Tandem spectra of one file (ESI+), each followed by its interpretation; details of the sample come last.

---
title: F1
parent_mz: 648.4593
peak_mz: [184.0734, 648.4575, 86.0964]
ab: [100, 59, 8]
Likely formula C34H66NO8P ([M+H]+, ion C34H67NO8P+). Likely class: Glycerophospholipids. (p = 0.97).
Annotated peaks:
  648.4575 precursor
  184.0734 C5H15NO4P+
  86.0964 C5H12N+

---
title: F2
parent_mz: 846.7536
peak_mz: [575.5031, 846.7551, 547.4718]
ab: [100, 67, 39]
Best ion formula, uncertain: C53H100NO6+.
Annotated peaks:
  846.7551 precursor
  575.5031 C37H67O4+
  547.4718 C35H63O4+

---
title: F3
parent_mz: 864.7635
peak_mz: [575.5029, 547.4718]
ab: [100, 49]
Likely formula C53H98O7 ([M+NH4]+, ion C53H102NO7+). Likely class: Glycerolipids. (p = 1.00).
Annotated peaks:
  575.5029 C37H67O4+
  547.4718 C35H63O4+

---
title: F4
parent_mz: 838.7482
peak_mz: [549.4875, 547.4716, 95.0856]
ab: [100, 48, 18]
Likely formula C51H96O7 ([M+NH4]+, ion C51H100NO7+). Likely class: Glycerolipids. (p = 1.00).
Annotated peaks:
  549.4875 C35H65O4+
  95.0856 C7H11+

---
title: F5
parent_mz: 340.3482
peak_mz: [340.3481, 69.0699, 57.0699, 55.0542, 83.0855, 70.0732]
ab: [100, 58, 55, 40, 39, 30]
Best ion formula, uncertain: C22H44NO+. The selected precursor is its M+2 isotope peak. (p = 0.72).

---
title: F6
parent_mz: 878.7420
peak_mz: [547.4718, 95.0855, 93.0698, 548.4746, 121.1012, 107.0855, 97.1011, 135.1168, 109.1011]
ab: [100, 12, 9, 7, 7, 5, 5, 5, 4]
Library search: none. No formula scored well. Fragments with one fitting formula: 121.1012 C9H13+, 107.0855 C8H11+, 95.0855 C7H11+, 93.0698 C7H9+.

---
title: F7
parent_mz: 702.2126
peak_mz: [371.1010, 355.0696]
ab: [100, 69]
Likely siloxane background ion. A better scan would help confirm this. (p = 0.93).

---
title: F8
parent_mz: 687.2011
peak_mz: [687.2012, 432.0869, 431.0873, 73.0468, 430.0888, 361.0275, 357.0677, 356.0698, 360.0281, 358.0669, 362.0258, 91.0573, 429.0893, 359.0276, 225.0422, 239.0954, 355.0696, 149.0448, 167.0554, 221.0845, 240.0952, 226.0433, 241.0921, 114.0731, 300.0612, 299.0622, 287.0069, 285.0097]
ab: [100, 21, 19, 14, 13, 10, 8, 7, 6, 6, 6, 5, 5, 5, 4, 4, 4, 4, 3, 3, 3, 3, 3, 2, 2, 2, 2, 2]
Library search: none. No formula scored well. Fragments with one fitting formula: 149.0448 C5H9O5+.

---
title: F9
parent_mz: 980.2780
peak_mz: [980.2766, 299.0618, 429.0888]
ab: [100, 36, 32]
Likely siloxane background ion. (p = 0.95).

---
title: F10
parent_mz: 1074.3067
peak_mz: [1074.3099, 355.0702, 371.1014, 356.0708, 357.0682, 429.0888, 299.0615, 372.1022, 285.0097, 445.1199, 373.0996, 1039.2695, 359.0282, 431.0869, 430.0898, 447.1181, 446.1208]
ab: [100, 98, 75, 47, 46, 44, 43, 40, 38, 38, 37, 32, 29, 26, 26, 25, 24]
Likely siloxane background ion. (p = 0.95).

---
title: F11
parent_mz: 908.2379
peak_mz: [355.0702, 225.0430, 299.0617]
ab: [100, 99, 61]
Likely siloxane background ion. (p = 0.95).

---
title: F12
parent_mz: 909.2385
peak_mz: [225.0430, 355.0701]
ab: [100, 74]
Likely siloxane background ion. (p = 0.95).

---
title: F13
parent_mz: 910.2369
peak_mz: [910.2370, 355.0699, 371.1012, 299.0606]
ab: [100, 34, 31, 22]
Likely siloxane background ion. (p = 0.95).

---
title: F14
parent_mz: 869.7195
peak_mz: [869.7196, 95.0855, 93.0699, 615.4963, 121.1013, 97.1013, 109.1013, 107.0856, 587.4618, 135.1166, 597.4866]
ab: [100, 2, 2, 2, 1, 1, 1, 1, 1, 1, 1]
Best ion formula, uncertain: C53H98NaO7+. This ion alone may not settle the call. (p = 0.73).
Annotated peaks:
  869.7196 precursor
  615.4963 C37H68NaO5+
  597.4866 C37H66NaO4+
  135.1166 C10H15+
  121.1013 C9H13+
  109.1013 C8H13+
  107.0856 C8H11+
  97.1013 C7H13+
  95.0855 C7H11+
  93.0699 C7H9+

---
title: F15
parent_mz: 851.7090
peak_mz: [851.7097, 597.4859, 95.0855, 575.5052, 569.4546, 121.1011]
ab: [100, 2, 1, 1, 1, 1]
Best ion formula, uncertain: C53H96NaO6+.
Annotated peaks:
  851.7097 precursor
  597.4859 C37H66NaO4+
  575.5052 C37H67O4+
  569.4546 C35H62NaO4+
  121.1011 C9H13+
  95.0855 C7H11+
